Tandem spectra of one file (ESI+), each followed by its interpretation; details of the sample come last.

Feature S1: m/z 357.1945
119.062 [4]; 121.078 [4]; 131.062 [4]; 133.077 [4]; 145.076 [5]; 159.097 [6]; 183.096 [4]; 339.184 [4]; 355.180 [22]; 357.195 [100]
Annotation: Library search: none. No formula scored well. Precursor loses H2O to 339.184. Eluted at 3.0 min.

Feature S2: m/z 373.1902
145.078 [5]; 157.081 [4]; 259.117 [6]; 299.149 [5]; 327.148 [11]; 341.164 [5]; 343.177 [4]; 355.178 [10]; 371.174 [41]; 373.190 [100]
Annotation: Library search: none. No formula scored well. Precursor loses H2O to 355.178, CH4O to 341.164, C2H6O to 327.148. Eluted at 3.1 min.

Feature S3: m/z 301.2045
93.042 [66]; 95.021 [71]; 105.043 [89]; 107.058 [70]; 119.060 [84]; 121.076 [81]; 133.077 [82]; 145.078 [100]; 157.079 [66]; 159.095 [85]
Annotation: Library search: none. No formula scored well. Eluted at 3.1 min.

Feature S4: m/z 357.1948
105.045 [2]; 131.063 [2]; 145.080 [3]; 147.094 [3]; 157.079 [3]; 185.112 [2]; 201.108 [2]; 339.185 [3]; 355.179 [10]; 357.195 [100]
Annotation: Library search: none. No formula scored well. Small ions: 105.045 C6H5N2+. Eluted at 3.1 min.

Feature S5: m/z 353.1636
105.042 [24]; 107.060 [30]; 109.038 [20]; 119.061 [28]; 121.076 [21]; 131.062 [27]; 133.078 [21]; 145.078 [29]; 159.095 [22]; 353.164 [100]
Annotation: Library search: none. No formula scored well. Small ions: 119.061 C7H7N2+, 107.060 C6H7N2+. Eluted at 3.0 min.

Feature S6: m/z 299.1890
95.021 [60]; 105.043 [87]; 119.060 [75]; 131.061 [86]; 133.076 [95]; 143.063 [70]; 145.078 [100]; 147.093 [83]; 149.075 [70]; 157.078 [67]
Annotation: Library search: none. No formula scored well. Eluted at 3.1 min.

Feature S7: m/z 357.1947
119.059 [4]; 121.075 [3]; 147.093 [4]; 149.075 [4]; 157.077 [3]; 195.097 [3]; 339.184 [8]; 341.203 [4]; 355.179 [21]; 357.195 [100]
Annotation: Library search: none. Candidate ion formulas, none certain: C17H30N2O4P+ (score 0.53, explains 42%). Top candidate: [M+H]+ of C17H29N2O4P. Precursor loses H2O to 339.184. Eluted at 3.0 min.

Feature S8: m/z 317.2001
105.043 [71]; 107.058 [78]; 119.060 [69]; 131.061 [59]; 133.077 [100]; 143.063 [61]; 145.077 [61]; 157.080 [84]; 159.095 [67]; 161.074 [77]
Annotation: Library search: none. No formula scored well. Small ions: 119.060 C7H7N2+. Eluted at 3.1 min.

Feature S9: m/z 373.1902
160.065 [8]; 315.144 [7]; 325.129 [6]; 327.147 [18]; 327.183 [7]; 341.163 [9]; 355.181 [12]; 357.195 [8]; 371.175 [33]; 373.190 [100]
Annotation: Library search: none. No formula scored well. Precursor loses CH4O to 341.163, CH2O2 to 327.183, C2H6O to 327.147. Eluted at 3.0 min.

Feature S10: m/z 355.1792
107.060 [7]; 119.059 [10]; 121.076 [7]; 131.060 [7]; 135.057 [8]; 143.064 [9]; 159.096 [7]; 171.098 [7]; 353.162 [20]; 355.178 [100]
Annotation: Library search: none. No formula scored well. Small ions: 107.060 C6H7N2+. Eluted at 3.0 min.

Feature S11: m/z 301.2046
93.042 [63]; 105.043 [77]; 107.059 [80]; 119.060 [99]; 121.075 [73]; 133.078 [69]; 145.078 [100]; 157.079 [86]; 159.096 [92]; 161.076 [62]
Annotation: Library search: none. No formula scored well. Eluted at 3.1 min.

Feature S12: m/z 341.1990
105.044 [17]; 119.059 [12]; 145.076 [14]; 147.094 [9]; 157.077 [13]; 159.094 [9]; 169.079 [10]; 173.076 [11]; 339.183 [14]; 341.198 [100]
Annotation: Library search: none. No formula scored well. Eluted at 3.1 min.

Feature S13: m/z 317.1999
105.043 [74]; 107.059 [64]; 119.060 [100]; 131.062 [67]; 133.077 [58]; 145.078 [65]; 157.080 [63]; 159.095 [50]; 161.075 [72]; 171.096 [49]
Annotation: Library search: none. No formula scored well. Small ions: 119.060 C7H7N2+. Eluted at 3.0 min.

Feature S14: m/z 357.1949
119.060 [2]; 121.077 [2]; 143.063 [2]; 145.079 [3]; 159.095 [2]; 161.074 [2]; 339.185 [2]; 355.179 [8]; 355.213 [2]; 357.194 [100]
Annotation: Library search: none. No formula scored well. Small ions: 119.060 C7H7N2+. Eluted at 3.1 min.

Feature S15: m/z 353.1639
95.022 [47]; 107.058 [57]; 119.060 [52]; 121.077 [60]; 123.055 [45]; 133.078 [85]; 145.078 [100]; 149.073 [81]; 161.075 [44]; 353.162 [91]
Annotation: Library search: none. No formula scored well. Small ions: 123.055 C6H7N2O+. Eluted at 3.0 min.

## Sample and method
Organism or sample type: Sarcophyton trocheliophorum
Mass spectrometer: maXis
Sample: method: C18 reverse phase, ESI positive, maXis; setting: Turtle Cove; latitude and longitude as deposited: 7.08 N, 134.26 E; material: soft coral crude extract; extract: dichloromethane-methanol (1:1)
Study: Sarcophyton coral samples from Palau
